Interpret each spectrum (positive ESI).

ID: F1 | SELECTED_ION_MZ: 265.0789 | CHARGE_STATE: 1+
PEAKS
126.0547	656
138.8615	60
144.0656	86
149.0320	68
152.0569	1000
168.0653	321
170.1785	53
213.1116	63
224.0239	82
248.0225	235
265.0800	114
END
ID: Best ion formula, uncertain: C10H14N2NaO5+. Another ion of the same compound would help confirm this. It comes off at 42 s.

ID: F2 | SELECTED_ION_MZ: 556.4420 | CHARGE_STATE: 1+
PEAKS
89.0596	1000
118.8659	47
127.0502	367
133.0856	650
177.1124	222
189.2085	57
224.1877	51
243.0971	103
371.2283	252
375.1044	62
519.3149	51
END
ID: Likely Octaethylene glycol monododecyl ether, CCCCCCCCCCCCOCCOCCOCCOCCOCCOCCOCCOCCO or a close isomer (C28H58O9, [M+NH4]+). Class: Organooxygen compounds. Confidence 0.73. It comes off at 50 s.
Structure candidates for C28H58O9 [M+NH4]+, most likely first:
  Octaethylene glycol monododecyl ether, CCCCCCCCCCCCOCCOCCOCCOCCOCCOCCOCCOCCO 73%
  not listed 27%
Peak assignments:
  89.0596: C4H9O2+
  133.0856: C6H13O3+
  177.1124: C8H17O4+
  371.2283: C16H35O9+

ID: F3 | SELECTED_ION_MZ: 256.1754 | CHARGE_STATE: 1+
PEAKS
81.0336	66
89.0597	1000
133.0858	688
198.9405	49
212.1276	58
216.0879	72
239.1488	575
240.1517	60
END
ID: Tentatively pentaethylene glycol, OCCOCCOCCOCCOCCO (C10H22O6, [M+NH4]+). Confidence 0.52. It comes off at 37 s.
Structure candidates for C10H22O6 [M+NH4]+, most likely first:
  pentaethylene glycol, OCCOCCOCCOCCOCCO 52%
  not listed 48%
Peak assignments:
  81.0336: C5H5O+
  89.0597: C4H9O2+
  133.0858: C6H13O3+
  239.1488: C10H23O6+ loss of NH3

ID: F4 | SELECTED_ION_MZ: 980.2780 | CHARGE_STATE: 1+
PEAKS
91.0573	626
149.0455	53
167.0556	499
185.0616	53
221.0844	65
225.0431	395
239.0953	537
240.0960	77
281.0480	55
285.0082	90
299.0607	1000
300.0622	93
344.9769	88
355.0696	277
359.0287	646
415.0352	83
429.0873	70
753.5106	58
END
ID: Reads as siloxane background ion. Confidence 0.95. It comes off at 41 s.

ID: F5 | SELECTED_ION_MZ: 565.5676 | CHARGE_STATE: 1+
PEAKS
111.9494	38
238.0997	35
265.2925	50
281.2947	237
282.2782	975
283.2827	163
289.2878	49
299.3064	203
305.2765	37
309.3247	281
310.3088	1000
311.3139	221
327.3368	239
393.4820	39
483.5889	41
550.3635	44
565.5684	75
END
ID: Ion C36H73N2O2+, likely [M+H]+ of C36H72N2O2; structure open. It comes off at 72 s.

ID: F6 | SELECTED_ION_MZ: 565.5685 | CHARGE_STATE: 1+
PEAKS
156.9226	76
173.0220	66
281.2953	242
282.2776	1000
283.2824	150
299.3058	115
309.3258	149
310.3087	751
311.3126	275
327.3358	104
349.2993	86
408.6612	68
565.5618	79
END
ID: Best ion formula, uncertain: C36H73N2O2+. This spectrum alone may not be enough to confirm it. It comes off at 130 s.

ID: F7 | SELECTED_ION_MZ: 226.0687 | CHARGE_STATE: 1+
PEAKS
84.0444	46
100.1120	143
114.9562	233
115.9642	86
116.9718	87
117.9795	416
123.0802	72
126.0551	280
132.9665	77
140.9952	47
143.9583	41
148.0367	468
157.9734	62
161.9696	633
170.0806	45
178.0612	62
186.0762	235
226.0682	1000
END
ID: Ion formula C8H13NNaO5+; adduct and structure open. Another ion of the same compound would help confirm this. It comes off at 43 s.

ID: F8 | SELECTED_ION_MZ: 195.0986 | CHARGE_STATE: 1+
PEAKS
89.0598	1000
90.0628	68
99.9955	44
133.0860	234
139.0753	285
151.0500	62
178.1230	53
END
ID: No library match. Formula: undetermined. Small ions: 133.0860 C6H13O3+, 89.0598 C4H9O2+. It comes off at 80 s.

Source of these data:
Organism or sample type: Homo sapiens
Instrument: Q Exactive
Extract: methanol, then water/methanol 4:1
Material: sputum
Method: HILIC positive DDA Q Exactive
Treatment: tobramycin
Clinical group: cystic fibrosis
Title: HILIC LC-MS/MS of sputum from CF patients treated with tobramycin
